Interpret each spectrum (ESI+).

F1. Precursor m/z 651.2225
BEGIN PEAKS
115.074 3
121.099 3
155.033 5 [C7H7O4+]
175.134 4
199.059 6 [C7H12NaO5+]
243.076 3
271.119 4 [C13H19O6+]
275.201 4
337.052 6
337.108 100 [C20H17O5+]
337.175 3
338.108 18
347.154 4
403.177 5 [C22H27O7+]
412.363 5
503.300 4
648.649 4
649.483 10
END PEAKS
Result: Ion formula probably C36H36NaO10+. RT 515 s.

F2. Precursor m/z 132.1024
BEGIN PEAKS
78.999 9
86.097 100 [C5H12N+]
88.003 10
97.009 8
115.963 24
122.960 4
125.961 5
126.966 6
128.960 5
132.103 14 [precursor]
END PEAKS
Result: [M+H]+ of C6H13NO2; a weak lead is Leucine, CC(C)CC(N)C(=O)O or something close to it. Likely class: Carboxylic acids and derivatives. RT 522 s.
Possible structures for C6H13NO2 [M+H]+ (probability): Leucine, CC(C)CC(N)C(=O)O, p=0.51; Isoleucine, CCC(C)C(N)C(=O)O, p=0.07; something else, p=0.42

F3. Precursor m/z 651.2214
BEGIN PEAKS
81.070 7 [C6H9+]
95.090 10
134.093 9
175.134 9 [C9H19O3+]
201.052 8 [C10H10NaO3+]
213.112 9 [C11H17O4+]
232.295 8
243.124 9 [C12H19O5+]
282.279 12
337.109 100 [C20H17O5+]
338.110 39
355.286 8
398.180 8
429.289 10
582.326 8
648.503 18
649.450 10
649.505 13
END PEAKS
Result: Ion formula probably C36H36NaO10+. RT 524 s.

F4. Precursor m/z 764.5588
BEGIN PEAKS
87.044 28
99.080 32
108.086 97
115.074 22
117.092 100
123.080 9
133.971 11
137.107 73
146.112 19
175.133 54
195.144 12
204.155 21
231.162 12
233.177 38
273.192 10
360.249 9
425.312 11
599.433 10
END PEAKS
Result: Fragments with one fitting formula: 137.107 C8H13N2+, 117.092 C6H13O2+, 87.044 C4H7O2+. Formula: undetermined. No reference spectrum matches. RT 505 s.

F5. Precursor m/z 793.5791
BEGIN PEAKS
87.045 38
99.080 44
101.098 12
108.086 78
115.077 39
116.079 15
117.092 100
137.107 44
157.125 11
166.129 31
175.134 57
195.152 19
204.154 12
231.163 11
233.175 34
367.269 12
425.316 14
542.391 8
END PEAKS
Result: Fragments with one fitting formula: 137.107 C8H13N2+, 117.092 C6H13O2+, 87.045 C4H7O2+. Formula: undetermined. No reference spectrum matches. RT 519 s.

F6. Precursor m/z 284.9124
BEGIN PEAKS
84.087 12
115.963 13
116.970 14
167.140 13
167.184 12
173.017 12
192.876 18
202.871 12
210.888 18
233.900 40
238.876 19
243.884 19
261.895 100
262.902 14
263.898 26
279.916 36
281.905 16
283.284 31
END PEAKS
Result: Reads as inorganic or metal-containing ion. RT 530 s.

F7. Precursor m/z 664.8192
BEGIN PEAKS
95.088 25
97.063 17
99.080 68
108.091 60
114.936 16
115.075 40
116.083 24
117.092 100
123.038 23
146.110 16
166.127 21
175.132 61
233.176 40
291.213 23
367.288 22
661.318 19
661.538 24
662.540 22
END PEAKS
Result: Formula: undetermined. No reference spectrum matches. RT 521 s.

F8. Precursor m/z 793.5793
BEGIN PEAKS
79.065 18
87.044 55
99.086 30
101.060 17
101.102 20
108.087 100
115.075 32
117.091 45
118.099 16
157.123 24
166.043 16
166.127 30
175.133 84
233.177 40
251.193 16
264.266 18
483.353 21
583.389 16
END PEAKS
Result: Fragments with one fitting formula: 157.123 C9H17O2+, 118.099 C4H12N3O+, 87.044 C4H7O2+. Formula: undetermined. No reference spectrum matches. RT 517 s.

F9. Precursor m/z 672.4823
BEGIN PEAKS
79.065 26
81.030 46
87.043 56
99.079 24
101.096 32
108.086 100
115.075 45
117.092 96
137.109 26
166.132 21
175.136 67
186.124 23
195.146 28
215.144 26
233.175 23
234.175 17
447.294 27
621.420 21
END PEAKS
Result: Fragments with one fitting formula: 117.092 C6H13O2+, 87.043 C4H7O2+. Formula: undetermined. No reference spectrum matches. RT 515 s.

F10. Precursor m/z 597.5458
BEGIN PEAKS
85.101 12 [C6H13+]
111.117 13 [C8H15+]
121.103 12
123.116 10 [C9H15+]
125.096 15 [C8H13O+]
135.117 18 [C10H15+]
151.151 11
171.139 11 [C10H19O2+]
177.162 14
213.187 17 [C13H25O2+]
247.246 26
265.255 81
266.260 36
283.263 98 [C18H35O2+]
284.267 22
297.280 100 [C19H37O2+]
299.066 11
310.316 11
END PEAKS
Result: Likely formula C37H72O5 ([M+H]+, ion C37H73O5+). Likely class: Fatty Acyls. RT 526 s.
Possible structures for C37H72O5 [M+H]+ (probability): (18-methoxy-18-oxooctadecan-7-yl) 12-hydroxyoctadecanoate, CCCCCCC(O)CCCCCCCCCCC(=O)OC(CCCCCC)CCCCCCCCCCC(=O)OC, p=0.10; CCCCCCCCC(CCCCCCCCC(=O)OC)OC(=O)CCCCCCCCCCC(O)CCCCCC (in silico), p=0.03; something else, p=0.87

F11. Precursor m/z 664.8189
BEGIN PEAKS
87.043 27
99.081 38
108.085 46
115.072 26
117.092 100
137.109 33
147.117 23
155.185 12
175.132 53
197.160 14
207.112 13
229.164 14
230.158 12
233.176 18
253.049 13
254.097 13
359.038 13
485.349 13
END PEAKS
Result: Fragments with one fitting formula: 147.117 C11H15+, 117.092 C6H13O2+. Formula: undetermined. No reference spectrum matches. RT 513 s.

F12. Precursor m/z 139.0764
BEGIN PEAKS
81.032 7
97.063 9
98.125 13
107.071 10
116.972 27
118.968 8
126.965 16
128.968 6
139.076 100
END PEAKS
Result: Composition C8H11O2+; not identified further. This scan alone may not settle the call. RT 528 s.

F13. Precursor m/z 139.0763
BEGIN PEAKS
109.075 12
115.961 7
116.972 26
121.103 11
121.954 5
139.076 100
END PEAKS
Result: Ion formula probably C8H11O2+. RT 525 s.

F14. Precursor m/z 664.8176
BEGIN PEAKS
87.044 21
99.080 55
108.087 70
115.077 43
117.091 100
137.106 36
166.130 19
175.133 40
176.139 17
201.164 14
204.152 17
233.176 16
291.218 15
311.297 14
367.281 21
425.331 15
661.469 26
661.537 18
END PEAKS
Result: Fragments with one fitting formula: 87.044 C4H7O2+. Formula: undetermined. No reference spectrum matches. RT 523 s.

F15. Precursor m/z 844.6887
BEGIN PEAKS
90.058 7
95.085 6 [C7H11+]
119.087 11
133.103 6
232.927 6
262.256 27
263.238 6 [C18H31O+]
280.263 22 [C18H34NO+]
298.278 5
564.985 5
664.630 42
665.630 21
682.636 100 [C42H84NO5+]
683.634 36 [C46H83O3+]
684.651 10 [C42H86NO5+]
768.125 5
808.012 21
816.059 5
END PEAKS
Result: Likely the lipid HexCer 42:1;O4 (C48H93NO10, [M+H]+). RT 518 s.

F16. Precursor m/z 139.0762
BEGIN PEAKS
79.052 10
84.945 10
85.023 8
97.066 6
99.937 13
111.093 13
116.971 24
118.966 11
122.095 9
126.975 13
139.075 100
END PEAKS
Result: Likely formula C8H10O2 ([M+H]+, ion C8H11O2+). RT 526 s.

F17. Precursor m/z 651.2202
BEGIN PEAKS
135.081 4 [C9H11O+]
137.098 4
145.067 4
157.072 4
164.925 4
177.120 4
190.046 4
211.147 5
220.143 4
232.006 4
284.820 4
315.174 5
334.756 4
337.105 100 [C18H18NaO5+]
338.111 23
339.111 7
447.234 7 [C32H31O2+]
648.424 7
END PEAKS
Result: Ion formula probably C36H36NaO10+. This scan alone may not settle the call. RT 522 s.

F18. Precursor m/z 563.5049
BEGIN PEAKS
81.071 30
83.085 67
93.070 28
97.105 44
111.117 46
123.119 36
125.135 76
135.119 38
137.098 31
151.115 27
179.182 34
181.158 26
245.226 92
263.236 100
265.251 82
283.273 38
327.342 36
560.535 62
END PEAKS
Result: Ion formula probably C36H67O4+. Some main peaks are unassigned, so the spectrum may be mixed. RT 509 s.

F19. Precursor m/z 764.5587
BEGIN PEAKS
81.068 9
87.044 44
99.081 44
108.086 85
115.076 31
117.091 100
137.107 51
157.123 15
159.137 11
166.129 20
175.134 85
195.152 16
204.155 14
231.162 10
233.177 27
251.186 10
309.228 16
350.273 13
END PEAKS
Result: Fragments with one fitting formula: 157.123 C9H17O2+, 137.107 C8H13N2+, 115.076 C6H11O2+, 99.081 C6H11O+, 87.044 C4H7O2+. Formula: undetermined. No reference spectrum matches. RT 506 s.

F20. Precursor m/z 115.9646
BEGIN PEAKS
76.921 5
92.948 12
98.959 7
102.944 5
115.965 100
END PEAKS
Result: Reads as inorganic or metal-containing ion. RT 507 s.

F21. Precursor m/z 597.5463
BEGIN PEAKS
95.086 15 [C7H11+]
121.102 28 [C9H13+]
125.092 13
135.119 11
137.134 11
139.114 20
143.109 17
171.141 14
199.173 18
213.183 16
241.220 12
247.242 35 [C18H31+]
265.255 100 [C18H33O+]
266.254 22
283.264 82 [C18H35O2+]
284.269 26
297.279 82 [C19H37O2+]
595.458 10
END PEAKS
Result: Ion formula probably C37H73O5+. Likely class: Fatty Acyls. RT 524 s.
Possible structures for C37H72O5 [M+H]+ (probability): (18-methoxy-18-oxooctadecan-7-yl) 12-hydroxyoctadecanoate, CCCCCCC(O)CCCCCCCCCCC(=O)OC(CCCCCC)CCCCCCCCCCC(=O)OC, p=0.21; something else, p=0.79

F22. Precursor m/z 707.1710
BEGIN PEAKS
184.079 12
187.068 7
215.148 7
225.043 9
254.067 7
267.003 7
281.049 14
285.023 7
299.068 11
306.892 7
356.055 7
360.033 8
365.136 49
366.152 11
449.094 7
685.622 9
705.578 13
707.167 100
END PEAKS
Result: Formula: undetermined. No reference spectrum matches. RT 509 s.

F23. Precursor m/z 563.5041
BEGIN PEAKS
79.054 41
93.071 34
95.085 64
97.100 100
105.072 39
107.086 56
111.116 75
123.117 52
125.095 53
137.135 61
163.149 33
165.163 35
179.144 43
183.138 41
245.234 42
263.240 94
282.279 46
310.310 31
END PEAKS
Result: Ion formula probably C36H67O4+. This scan alone may not settle the call. RT 512 s.

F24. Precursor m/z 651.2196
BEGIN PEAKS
81.067 5
117.092 6 [C6H13O2+]
119.088 4
121.096 5
159.065 5 [C7H11O4+]
180.026 4
267.132 5
282.278 7
337.107 100
337.315 6
338.106 27
353.194 5
393.094 4 [C20H18NaO7+]
411.367 5
648.441 10
648.502 6
649.329 6
649.497 6
END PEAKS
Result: Ion formula probably C36H36NaO10+. This scan alone may not settle the call. RT 526 s.

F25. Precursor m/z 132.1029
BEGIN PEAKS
84.995 16
86.097 100 [C5H12N+]
88.004 7
90.001 3
91.055 8
97.010 21
98.000 11
105.952 8
112.962 8
115.962 17
116.976 5
118.968 10
132.105 24
END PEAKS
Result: [M+H]+ of C6H13NO2; a weak lead is Leucine, CC(C)CC(N)C(=O)O or something close to it. Likely class: Carboxylic acids and derivatives. RT 521 s.
Possible structures for C6H13NO2 [M+H]+ (probability): Leucine, CC(C)CC(N)C(=O)O, p=0.50; Isoleucine, CCC(C)C(N)C(=O)O, p=0.07; something else, p=0.43

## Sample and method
Organism or sample type: Homo sapiens
MS platform: maXis
Run details: clinical group: rotavirus vaccine non-responder; treatment: antibiotic use: <1 month; extract: 90% ethanol; material: stool; cesarean delivery: No
Study: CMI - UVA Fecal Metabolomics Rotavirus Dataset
Keywords: CMI, GNPS, Fecal, Metabolomics
Accession: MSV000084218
